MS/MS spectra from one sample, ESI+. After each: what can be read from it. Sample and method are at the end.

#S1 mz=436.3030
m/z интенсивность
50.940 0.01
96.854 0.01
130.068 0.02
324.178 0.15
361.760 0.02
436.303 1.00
Best ion formula, uncertain: C23H43NNaO5+. Confidence 0.62. Retention 8.0 min.
Annotated peaks: 324.178 C15H27NNaO5+; 436.303 precursor

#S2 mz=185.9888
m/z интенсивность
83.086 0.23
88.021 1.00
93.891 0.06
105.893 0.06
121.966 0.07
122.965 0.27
Reads as inorganic or metal-containing ion. Confidence 0.80. Retention 9.1 min.

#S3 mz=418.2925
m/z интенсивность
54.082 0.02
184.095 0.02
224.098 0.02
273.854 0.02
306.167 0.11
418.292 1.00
Best ion formula, uncertain: C23H41NNaO4+. Another ion of the same compound would help confirm this. Confidence 0.59. Retention 8.1 min.
Annotated peaks: 184.095 C7H15NNaO3+; 306.167 C15H25NNaO4+; 418.292 precursor

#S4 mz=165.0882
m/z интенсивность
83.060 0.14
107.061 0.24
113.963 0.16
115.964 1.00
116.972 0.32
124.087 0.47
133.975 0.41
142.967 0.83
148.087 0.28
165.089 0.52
Best ion formula, uncertain: C6H9N6+. The call may need more than this one scan. Much of the strong signal is not assigned to this ion. Retention 7.9 min.

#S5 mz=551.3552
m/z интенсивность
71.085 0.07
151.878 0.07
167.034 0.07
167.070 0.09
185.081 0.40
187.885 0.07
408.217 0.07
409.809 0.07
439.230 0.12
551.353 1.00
Small ions: 71.085 C5H11+. Tentative formulas, best first: C29H52NaO8+ (48% of fragment height). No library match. Retention 8.6 min.

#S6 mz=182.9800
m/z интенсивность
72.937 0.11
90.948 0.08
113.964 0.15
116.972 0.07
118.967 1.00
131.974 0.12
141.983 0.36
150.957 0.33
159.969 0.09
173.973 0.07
Reads as inorganic or metal-containing ion. Confidence 0.80. Retention 9.1 min.

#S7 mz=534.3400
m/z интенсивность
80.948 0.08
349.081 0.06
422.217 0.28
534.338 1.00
Best ion formula, uncertain: C28H49NNaO7+. Retention 7.9 min.

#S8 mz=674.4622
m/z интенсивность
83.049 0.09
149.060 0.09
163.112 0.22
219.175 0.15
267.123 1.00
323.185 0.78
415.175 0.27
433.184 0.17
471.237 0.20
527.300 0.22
Likely CC(C)(C)c1cc(CCC(=O)OCC(CO)(CO)COC(=O)CCc2cc(C(C)(C)C)c(O)c(C(C)(C)C)c2)cc(C(C)(C)C)c1O (C39H60O8, [M+NH4]+). Class: Benzene and substituted derivatives. Confidence 0.76. Retention 7.9 min.
Annotated peaks: 83.049 C5H7O+; 149.060 C9H9O2+; 163.112 C11H15O+; 219.175 C15H23O+ (*Cc1cc(C(C)(C)C)c(O)c(C(C)(C)C)c1); 267.123 C14H19O5+; 323.185 C18H27O5+
Structure candidates for C39H60O8 [M+NH4]+, most likely first: CC(C)(C)c1cc(CCC(=O)OCC(CO)(CO)COC(=O)CCc2cc(C(C)(C)C)c(O)c(C(C)(C)C)c2)cc(C(C)(C)C)c1O 0.76; other 0.24

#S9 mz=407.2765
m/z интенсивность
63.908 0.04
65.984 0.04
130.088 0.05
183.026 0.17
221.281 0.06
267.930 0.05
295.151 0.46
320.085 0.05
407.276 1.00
Best ion formula, uncertain: C22H40NaO5+. Confidence 0.53. Retention 8.5 min.
Annotated peaks: 183.026 C6H8NaO5+; 295.151 C14H24NaO5+; 407.276 precursor

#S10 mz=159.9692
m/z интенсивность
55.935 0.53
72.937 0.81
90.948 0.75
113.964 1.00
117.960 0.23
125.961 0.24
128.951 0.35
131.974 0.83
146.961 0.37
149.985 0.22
Reads as inorganic or metal-containing ion. Confidence 0.80. Retention 12.3 min.

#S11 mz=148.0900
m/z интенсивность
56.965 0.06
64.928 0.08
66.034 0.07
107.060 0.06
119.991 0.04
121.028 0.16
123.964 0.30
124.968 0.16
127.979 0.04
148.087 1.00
Formula: undetermined. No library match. Retention 8.1 min.

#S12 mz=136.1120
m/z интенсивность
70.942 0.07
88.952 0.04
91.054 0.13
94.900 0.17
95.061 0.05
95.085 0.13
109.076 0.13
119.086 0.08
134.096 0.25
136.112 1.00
The ion is C9H14N+. Retention 8.1 min.

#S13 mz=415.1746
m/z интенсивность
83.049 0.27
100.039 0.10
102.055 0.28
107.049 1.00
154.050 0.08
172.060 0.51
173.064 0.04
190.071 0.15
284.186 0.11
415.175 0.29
Small ions: 172.060 C7H10NO4+, 154.050 C7H8NO3+, 107.049 C7H7O+, 102.055 C4H8NO2+, 100.039 C4H6NO2+, 83.049 C5H7O+. Formula: undetermined. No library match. Retention 7.9 min.

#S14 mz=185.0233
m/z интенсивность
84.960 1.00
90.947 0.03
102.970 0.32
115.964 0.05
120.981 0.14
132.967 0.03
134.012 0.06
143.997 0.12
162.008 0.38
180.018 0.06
Probably not a sample metabolite as such: calcium adduct ion, CaC5H9N2O3+. Confidence 0.93. Retention 12.2 min.

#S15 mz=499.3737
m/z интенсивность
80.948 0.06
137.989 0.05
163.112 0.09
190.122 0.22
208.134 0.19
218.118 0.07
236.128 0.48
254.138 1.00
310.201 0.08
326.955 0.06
Best ion formula, uncertain: C27H51N2O6+. Confidence 0.61. Retention 8.1 min.
Annotated peaks: 163.112 C11H15O+; 190.122 C12H16NO+; 208.134 C12H18NO2+; 218.118 C13H16NO2+; 236.128 C13H18NO3+; 254.138 C13H20NO4+; 310.201 C17H28NO4+

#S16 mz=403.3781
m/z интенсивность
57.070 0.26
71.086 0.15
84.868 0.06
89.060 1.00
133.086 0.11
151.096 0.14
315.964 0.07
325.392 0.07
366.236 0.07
[M+H]+ of C24H50O4; probably 2-[2-(2-octadecoxyethoxy)ethoxy]ethanol, CCCCCCCCCCCCCCCCCCOCCOCCOCCO or a near isomer. Confidence 0.70. Retention 9.2 min.
Annotated peaks: 57.070 C4H9+; 71.086 C5H11+; 151.096 C6H15O4+
Structure candidates for C24H50O4 [M+H]+, most likely first: 2-[2-(2-octadecoxyethoxy)ethoxy]ethanol, CCCCCCCCCCCCCCCCCCOCCOCCOCCO 0.70; other 0.30

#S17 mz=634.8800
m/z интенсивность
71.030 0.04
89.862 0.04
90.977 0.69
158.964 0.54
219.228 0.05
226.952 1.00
Reads as inorganic or metal-containing ion. Confidence 0.80. Retention 11.8 min.

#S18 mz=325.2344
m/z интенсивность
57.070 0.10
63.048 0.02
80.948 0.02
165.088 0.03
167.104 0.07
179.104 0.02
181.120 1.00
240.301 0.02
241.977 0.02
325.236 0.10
Small ions: 57.070 C4H9+. Tentative formulas, best first: C17H34NaO4+ (79% of fragment height). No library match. Retention 7.9 min.

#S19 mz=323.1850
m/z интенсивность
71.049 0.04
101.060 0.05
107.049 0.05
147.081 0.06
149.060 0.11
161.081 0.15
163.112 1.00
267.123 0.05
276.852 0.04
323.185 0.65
Best ion formula, uncertain: C18H27O5+. Confidence 0.60. Retention 7.9 min.
Annotated peaks: 101.060 C5H9O2+; 107.049 C7H7O+; 147.081 C10H11O+; 149.060 C9H9O2+; 161.081 C7H13O4+; 163.112 C11H15O+; 267.123 C14H19O5+; 323.185 precursor
Structure candidates for C18H26O5 [M+H]+, most likely first: CC(C)(C)c1cc(CCC(=O)OCC2(CO)COC2)ccc1O (in silico) 0.14; other 0.86

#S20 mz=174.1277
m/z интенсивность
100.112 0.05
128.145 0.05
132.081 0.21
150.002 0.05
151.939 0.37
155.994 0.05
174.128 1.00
Ion C12H16N+, likely [M+H]+ of C12H15N; structure open. Retention 9.4 min.

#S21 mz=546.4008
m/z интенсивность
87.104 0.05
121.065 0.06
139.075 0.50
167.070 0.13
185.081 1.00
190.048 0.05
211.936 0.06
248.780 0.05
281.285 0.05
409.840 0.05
Small ions: 139.075 C8H11O2+, 121.065 C8H9O+. Tentative formulas, best first: C29H56NO8+ (69% of fragment height). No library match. Retention 8.7 min.

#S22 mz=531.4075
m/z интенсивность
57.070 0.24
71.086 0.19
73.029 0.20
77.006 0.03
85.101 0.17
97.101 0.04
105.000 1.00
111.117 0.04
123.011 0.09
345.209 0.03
[M+H]+ of C30H58O5S; probably CCCCCCCCCCCCOC(=O)CCSCCC(=O)OCCCCCCC(O)CCCCC or a near isomer. Class: Carboxylic acids and derivatives. Confidence 0.86. Retention 9.7 min.
Annotated peaks: 57.070 C4H9+; 71.086 C5H11+; 73.029 C3H5O2+; 85.101 C6H13+; 105.000 C3H5O2S+; 111.117 C8H15+; 123.011 C3H7O3S+
Structure candidates for C30H58O5S [M+H]+, most likely first: Didodecyl 3,3'-sulphinylbispropionate, CCCCCCCCCCCCOC(=O)CC[S+]([O-])CCC(=O)OCCCCCCCCCCCC 0.30; CCCCCCCCCCCCOC(=O)CCSCCC(=O)OCCCCCCC(O)CCCCC 0.05; CCCCCCCCCCCCOC(=O)CCSCC(O)C(=O)OCCCCCCCCCCCC 0.04; CC(C)CCCCCCCCCOC(=O)CC[S+]([O-])CCC(=O)OCCCCCCCCCC(C)C (in silico) 0.03; CCCCCCCCCCCCOC(=O)CCSCCC(=O)OCCCCCCCCCCCCO (in silico) 0.03; other 0.55

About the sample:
Acquired on: Q Exactive
Sample: run type: standard; method: C18 reverse phase, positive ESI, Q Exactive
Study: ONR Primary Bile acids
Tags: GNPS, Metabolomics, Bile acids
